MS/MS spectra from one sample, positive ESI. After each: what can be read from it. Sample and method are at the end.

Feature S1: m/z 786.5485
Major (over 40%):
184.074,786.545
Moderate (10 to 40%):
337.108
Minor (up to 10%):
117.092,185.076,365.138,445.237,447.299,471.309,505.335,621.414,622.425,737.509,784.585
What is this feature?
Best ion formula, uncertain: C44H78NNaO7P+. Another ion of the same compound would help confirm this. (p = 0.67). RT 9.6 min.
Annotated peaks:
  117.092: C6H13O2+
  786.545: C44H78NNaO7P+ precursor

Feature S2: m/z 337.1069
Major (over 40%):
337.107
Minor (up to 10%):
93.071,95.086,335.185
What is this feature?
Best ion formula, uncertain: C20H17O5+. RT 9.7 min.

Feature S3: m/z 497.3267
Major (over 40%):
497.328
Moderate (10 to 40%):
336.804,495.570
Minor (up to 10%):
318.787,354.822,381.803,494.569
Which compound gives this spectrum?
Ion formula C29H46NaO5+; adduct and structure open. Another ion of the same compound would help confirm this. RT 9.7 min.

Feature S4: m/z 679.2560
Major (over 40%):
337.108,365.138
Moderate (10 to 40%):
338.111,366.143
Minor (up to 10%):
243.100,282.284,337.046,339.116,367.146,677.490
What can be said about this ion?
Formula candidates: C40H39O10+ (90% of fragment height). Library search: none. RT 9.8 min.

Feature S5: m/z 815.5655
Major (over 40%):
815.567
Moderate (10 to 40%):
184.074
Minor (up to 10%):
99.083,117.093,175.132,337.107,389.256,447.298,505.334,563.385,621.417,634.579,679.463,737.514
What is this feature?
Losses from the precursor: C6H6 to 737.514. Fragments with one fitting formula: 117.093 C6H13O2+. No confident formula. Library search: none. RT 9.9 min.

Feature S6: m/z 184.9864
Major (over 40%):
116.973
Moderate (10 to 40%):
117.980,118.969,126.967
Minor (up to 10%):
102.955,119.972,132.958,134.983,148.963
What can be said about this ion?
Reads as inorganic or metal-containing ion. (p = 0.80). RT 10.0 min.

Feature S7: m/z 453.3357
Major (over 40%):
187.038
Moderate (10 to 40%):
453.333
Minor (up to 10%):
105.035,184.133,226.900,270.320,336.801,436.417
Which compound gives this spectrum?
Best ion formula, uncertain: C28H46NaO3+. Another ion of the same compound would help confirm this. (p = 0.70). RT 10.1 min.
Annotated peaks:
  105.035: C7H5O+
  453.333: C28H46NaO3+ precursor

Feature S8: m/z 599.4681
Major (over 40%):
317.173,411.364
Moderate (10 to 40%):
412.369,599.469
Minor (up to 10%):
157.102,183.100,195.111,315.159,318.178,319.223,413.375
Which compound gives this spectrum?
Ion C38H63O5+, likely [M+H]+ of C38H62O5; structure open. (p = 0.73). RT 10.2 min.
Possible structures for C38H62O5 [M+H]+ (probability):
  CCC(CCC(C)C1CCC2C3C(=O)C=C4CC(OC(=O)CCCCCCCC(=O)O)CCC4(C)C3CCC12C)C(C)C (in silico) (0.15)
  other (0.85)
Annotated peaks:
  315.159: C19H23O4+
  317.173: C19H25O4+
  411.364: C29H47O+
  599.469: C38H63O5+ precursor

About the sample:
Source: Homo sapiens
Mass spectrometer: maXis
Study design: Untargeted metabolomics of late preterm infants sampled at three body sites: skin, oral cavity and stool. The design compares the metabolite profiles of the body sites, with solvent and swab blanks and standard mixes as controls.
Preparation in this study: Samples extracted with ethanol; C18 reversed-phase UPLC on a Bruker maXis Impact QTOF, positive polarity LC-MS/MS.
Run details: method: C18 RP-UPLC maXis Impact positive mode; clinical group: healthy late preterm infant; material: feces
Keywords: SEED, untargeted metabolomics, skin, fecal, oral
